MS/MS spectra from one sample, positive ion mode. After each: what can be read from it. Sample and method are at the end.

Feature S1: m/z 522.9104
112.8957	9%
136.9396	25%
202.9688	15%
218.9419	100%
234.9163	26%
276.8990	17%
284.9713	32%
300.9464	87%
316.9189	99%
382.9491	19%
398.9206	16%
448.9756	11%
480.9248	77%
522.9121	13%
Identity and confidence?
Reads as inorganic or metal-containing ion. RT = 0.4 min

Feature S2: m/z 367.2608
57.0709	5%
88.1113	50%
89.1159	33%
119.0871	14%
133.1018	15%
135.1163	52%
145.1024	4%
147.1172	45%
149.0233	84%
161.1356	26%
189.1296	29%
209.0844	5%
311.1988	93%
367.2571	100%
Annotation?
Mass differences fit C4H8 to 311.1988. Fragments with one fitting formula: 147.1172 C11H15+, 135.1163 C10H15+, 133.1018 C10H13+, 88.1113 C5H14N+. Formula: undetermined. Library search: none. RT = 1.1 min

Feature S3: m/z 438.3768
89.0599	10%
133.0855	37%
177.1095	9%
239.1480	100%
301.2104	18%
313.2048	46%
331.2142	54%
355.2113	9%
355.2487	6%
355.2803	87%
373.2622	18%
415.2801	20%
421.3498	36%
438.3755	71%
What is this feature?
Ion formula probably C23H52NO6+. RT = 2.3 min

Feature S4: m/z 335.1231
147.1299	3%
149.0223	100% <C8H5O3+>
167.0327	3%
177.0422	3%
191.0687	11% <C9H12NaO3+>
205.0831	4%
209.0784	7% <C9H14NaO4+>
219.0563	5%
274.2739	71%
279.0974	15% <C16H16NaO3+ (loss of C3H4O)>
279.1583	14%
279.1808	4%
321.2372	20%
335.1228	14% <precursor>
Annotation?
[M+Na]+ of C19H20O4; a weak lead is Benzyl butyl phthalate, CCCCOC(=O)c1ccccc1C(=O)OCc1ccccc1 or something close to it. This ion alone may not settle the call. RT = 1.1 min

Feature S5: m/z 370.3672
59.0629	10%
149.1338	8%
153.1245	9%
163.1466	10%
185.1524	8% <C11H21O2+>
195.1723	9%
199.1676	10%
227.1982	7%
241.2161	9% <C15H29O2+>
307.3029	25%
325.3089	100% <C21H41O2+ (loss of C2H7N)>
342.0929	12%
342.3334	40%
370.3707	16% <precursor>
Best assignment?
Ion formula probably C23H48NO2+. RT = 4.1 min

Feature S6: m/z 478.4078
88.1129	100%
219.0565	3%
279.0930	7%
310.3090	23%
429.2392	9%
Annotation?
Fragments with one fitting formula: 88.1129 C5H14N+. Formula candidates: C30H56NOS+ 0.13. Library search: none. RT = 3.8 min

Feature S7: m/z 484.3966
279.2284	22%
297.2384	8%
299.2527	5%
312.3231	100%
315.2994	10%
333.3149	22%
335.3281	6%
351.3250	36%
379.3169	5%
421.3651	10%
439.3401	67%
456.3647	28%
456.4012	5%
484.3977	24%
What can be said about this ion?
Mass differences fit C2H4 to 456.3647, C2H7N to 439.3401. Formula: undetermined. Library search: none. RT = 4.1 min

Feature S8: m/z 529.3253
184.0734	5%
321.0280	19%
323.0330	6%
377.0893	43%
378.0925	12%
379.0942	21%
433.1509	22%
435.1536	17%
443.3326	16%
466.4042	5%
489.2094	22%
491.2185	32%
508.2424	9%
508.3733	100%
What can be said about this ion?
Ion formula probably C26H51NaO7P+. This ion alone may not settle the call. Much of the strong signal is not assigned to this ion. RT = 2.1 min

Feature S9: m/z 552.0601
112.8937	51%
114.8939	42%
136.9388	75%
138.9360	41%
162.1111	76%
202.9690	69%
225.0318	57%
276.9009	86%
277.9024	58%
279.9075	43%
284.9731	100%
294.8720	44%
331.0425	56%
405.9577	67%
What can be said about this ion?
Reads as inorganic or metal-containing ion. RT = 0.4 min

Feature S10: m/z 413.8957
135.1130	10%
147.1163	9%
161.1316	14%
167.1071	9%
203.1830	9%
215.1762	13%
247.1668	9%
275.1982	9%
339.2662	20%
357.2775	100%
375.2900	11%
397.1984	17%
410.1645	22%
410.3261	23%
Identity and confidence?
Fragments with one fitting formula: 161.1316 C12H17+, 147.1163 C11H15+. Formula: undetermined. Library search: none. RT = 0.6 min

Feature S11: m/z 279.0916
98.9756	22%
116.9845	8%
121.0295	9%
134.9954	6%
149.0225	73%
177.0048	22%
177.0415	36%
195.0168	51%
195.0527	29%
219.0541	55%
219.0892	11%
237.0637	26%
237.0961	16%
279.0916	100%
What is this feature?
Reads as calcium adduct ion (CaC10H23O4S+). RT = 3.8 min

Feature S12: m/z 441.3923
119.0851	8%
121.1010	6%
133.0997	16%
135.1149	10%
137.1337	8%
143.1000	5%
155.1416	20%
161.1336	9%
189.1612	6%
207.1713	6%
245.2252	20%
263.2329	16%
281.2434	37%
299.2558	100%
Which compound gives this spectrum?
C27H53O4+; most likely C27H52O4 as [M+H]+. No structure assigned. RT = 4.8 min

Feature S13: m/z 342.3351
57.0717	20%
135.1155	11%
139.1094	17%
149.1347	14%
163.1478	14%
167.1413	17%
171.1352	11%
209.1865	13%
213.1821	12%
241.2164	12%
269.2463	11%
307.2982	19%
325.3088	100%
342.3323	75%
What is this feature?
Mass differences fit NH3 to 325.3088, H2O + NH3 to 307.2982. Formula candidates: C21H44NO2+ 0.66. Top candidate: [M+H]+ of C21H43NO2. Under C21H44NO2+: assigned ions: 325.3088 C21H41O2+, 307.2982 C21H39O+, 269.2463 C17H33O2+, 241.2164 C15H29O2+, 163.1478 C12H19+. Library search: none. RT = 4.1 min

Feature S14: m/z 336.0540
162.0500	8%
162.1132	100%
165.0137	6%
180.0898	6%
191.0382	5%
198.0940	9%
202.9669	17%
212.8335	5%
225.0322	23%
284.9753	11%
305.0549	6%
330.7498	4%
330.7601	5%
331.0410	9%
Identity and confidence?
Formula candidates: C8H16N3NaO8P+ 0.18. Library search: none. RT = 0.4 min

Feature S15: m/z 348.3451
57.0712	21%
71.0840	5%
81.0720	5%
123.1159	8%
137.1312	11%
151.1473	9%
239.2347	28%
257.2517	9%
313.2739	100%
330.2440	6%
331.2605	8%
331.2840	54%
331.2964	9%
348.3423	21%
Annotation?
Fragments with one fitting formula: 123.1159 C9H15+. Formula: undetermined. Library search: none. RT = 2.9 min

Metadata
Sample origin: Homo sapiens
Study design: Human plasma lipidomics after dietary interventions: a saturated versus monounsaturated fat diet for 4 weeks, or overfeeding for 2 weeks. Runs are mostly individual plasma samples plus reference pooled samples.
Sample metadata: material: plasma
Study: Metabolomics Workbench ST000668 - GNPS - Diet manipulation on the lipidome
